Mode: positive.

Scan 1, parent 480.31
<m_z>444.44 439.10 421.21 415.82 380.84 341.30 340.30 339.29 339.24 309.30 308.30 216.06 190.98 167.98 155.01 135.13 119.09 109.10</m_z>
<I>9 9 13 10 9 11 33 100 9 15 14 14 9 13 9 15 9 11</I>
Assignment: Composition C23H47NO7P+; not identified further. A better scan would help confirm this. Eluted at 6.4 min.

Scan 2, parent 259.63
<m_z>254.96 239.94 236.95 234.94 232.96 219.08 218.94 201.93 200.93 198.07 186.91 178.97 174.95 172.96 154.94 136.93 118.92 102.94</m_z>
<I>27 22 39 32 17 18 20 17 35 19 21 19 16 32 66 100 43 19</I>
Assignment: Reads as inorganic or metal-containing ion. Eluted at 6.4 min.

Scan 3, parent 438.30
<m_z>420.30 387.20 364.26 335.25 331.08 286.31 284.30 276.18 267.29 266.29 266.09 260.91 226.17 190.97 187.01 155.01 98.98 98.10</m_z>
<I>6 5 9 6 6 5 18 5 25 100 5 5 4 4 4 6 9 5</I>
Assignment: Tentative composition C21H45NO6P+. A better scan would help confirm this. Eluted at 6.4 min.

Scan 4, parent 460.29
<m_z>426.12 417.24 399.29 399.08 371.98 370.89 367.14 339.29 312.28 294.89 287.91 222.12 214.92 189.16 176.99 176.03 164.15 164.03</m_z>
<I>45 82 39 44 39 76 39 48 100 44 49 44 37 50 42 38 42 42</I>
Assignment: Tentative composition C21H44NNaO6P+. A better scan would help confirm this. Eluted at 6.4 min.

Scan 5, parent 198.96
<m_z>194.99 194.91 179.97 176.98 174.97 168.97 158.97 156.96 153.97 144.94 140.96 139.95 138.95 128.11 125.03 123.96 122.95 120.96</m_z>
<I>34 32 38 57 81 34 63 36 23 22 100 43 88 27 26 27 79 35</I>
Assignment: Reads as inorganic or metal-containing ion. Eluted at 6.4 min.

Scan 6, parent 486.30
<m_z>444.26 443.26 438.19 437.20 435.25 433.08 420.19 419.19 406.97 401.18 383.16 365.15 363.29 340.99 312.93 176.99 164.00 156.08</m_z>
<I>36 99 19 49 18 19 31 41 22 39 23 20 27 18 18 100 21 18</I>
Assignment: Tentative composition C23H46NNaO6P+. Another ion of the same compound would help confirm this. Eluted at 6.5 min.

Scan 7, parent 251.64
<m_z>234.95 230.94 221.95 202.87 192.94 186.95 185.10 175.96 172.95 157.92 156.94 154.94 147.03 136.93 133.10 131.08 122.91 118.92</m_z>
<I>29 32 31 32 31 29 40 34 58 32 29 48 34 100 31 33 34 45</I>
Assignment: Reads as inorganic or metal-containing ion. Eluted at 6.5 min.

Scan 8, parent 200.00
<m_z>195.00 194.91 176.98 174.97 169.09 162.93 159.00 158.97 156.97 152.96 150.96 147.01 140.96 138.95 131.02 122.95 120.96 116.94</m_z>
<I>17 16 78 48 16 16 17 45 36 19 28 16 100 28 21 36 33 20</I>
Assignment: Reads as inorganic or metal-containing ion. Eluted at 6.5 min.

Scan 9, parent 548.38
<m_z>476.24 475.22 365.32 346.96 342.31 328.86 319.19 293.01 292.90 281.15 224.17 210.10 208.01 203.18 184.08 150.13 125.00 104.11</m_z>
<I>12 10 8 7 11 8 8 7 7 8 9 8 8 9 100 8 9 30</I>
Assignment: A weak lead: LPC 20:2, C28H54NO7P, [M+H]+. Eluted at 6.6 min.

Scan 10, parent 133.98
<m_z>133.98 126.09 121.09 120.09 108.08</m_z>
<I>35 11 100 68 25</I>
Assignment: Reads as inorganic or metal-containing ion. A better scan would help confirm this. Eluted at 6.6 min.

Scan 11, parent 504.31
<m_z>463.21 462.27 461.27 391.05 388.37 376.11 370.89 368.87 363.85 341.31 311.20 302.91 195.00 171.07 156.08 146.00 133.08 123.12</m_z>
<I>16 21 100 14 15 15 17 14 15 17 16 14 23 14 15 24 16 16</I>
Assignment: Tentative composition C23H48NNaO7P+. A better scan would help confirm this. Eluted at 6.8 min.

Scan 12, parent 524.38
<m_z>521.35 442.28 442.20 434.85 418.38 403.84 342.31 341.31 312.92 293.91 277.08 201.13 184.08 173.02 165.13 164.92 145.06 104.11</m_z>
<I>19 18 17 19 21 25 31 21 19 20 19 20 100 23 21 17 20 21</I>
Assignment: Tentative composition C26H55NO7P+. A better scan would help confirm this. Eluted at 6.8 min.

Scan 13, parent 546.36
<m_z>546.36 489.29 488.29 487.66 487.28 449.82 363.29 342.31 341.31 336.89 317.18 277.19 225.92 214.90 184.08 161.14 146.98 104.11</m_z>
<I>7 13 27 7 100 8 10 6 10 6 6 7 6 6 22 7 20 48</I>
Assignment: Tentative composition C26H54NNaO7P+. A better scan would help confirm this. Eluted at 6.9 min.

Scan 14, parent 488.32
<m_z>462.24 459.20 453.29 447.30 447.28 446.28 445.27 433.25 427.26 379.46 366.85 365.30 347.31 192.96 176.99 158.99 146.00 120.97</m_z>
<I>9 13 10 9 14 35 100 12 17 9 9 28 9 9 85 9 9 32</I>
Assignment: A weak lead: LPE O-18:1, C23H48NO6P, [M+Na]+. A better scan would help confirm this. Eluted at 6.9 min.

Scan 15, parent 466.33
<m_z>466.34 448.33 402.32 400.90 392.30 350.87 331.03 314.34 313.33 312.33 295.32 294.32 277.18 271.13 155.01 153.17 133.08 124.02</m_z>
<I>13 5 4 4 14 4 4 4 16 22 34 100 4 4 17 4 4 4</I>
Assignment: Tentative composition C23H49NO6P+. A better scan would help confirm this. Eluted at 7.0 min.

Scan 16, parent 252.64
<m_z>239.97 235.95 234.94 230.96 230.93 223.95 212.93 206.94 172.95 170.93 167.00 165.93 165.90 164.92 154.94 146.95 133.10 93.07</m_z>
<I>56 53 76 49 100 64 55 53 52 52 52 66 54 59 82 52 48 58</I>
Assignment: Reads as inorganic or metal-containing ion. Eluted at 7.0 min.

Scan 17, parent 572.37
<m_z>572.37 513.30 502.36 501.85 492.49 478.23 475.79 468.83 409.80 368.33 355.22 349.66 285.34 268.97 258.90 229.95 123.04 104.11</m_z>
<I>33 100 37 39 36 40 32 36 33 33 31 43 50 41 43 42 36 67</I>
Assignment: Composition C28H56NNaO7P+; not identified further. Another ion of the same compound would help confirm this. Eluted at 7.0 min.

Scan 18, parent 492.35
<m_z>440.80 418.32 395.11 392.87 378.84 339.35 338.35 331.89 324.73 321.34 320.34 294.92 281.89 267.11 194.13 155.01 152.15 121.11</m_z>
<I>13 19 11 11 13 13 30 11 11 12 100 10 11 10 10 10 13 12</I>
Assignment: Tentative composition C25H51NO6P+. A better scan would help confirm this. Eluted at 7.0 min.

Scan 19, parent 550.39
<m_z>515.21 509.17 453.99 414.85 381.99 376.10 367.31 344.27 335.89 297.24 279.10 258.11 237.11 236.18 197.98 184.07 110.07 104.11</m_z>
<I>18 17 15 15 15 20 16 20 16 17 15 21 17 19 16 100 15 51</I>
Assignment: Composition C28H57NO7P+; not identified further. A better scan would help confirm this. Eluted at 7.0 min.

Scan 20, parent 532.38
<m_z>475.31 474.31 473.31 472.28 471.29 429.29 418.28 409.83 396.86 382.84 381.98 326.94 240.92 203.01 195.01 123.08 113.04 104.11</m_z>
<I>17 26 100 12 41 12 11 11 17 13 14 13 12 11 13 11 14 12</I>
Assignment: Tentative composition C26H56NNaO6P+. A better scan would help confirm this. Eluted at 7.1 min.

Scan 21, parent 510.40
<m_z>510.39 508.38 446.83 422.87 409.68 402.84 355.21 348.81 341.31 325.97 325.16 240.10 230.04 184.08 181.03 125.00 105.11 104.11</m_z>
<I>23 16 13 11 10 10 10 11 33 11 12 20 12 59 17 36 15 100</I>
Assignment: Tentative composition C26H57NO6P+. A better scan would help confirm this. Eluted at 7.1 min.

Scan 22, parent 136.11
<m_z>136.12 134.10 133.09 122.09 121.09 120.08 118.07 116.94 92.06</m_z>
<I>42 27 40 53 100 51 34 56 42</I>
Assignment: Composition C9H14N+; not identified further. Eluted at 7.4 min.

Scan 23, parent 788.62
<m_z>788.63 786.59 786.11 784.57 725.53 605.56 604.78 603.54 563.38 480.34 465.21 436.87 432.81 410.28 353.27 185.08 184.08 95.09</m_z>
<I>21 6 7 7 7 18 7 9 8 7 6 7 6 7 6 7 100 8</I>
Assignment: C44H87NO8P+; most likely C44H86NO8P as [M+H]+. No structure assigned. Likely class: Glycerophospholipids. Eluted at 7.5 min.

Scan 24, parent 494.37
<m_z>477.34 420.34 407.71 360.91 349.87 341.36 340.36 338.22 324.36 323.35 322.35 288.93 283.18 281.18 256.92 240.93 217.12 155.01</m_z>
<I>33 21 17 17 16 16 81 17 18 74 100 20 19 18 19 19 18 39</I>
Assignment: Composition C25H53NO6P+; not identified further. A better scan would help confirm this. Eluted at 7.6 min.

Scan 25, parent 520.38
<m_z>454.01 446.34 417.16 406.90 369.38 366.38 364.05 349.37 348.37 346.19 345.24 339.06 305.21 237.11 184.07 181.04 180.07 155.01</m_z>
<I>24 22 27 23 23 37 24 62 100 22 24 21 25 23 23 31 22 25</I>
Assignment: Composition C27H55NO6P+; not identified further. A better scan would help confirm this. Eluted at 7.7 min.

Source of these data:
Organism: Homo sapiens
MS platform: maXis
Study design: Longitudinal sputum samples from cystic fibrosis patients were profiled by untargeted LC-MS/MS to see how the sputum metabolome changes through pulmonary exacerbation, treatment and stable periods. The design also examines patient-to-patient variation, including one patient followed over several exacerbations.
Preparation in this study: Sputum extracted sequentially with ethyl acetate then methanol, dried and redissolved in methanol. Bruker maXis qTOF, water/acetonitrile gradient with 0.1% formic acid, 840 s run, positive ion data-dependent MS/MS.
Extract: ethyl acetate then methanol
Material: sputum
Method: Bruker maXis qTOF, positive mode, LC-MS/MS
Clinical group: cystic fibrosis
Project: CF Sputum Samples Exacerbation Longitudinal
